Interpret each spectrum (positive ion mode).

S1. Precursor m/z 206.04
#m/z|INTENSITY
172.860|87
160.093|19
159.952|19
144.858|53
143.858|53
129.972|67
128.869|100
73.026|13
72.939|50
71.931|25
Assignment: Likely inorganic or metal-containing ion. (p = 0.80). It comes off at 19.8 min.

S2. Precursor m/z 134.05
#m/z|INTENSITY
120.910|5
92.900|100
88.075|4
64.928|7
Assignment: Likely inorganic or metal-containing ion. (p = 0.80). It comes off at 19.8 min.

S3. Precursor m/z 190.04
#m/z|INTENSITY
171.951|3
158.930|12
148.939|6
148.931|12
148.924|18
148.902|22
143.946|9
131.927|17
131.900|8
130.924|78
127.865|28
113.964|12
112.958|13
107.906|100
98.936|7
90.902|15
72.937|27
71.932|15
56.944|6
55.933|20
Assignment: Likely inorganic or metal-containing ion. (p = 0.80). It comes off at 19.8 min.

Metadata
Sample origin: Mus musculus
Acquired on: ABI Sciex 5600 TripleTOF
Preparation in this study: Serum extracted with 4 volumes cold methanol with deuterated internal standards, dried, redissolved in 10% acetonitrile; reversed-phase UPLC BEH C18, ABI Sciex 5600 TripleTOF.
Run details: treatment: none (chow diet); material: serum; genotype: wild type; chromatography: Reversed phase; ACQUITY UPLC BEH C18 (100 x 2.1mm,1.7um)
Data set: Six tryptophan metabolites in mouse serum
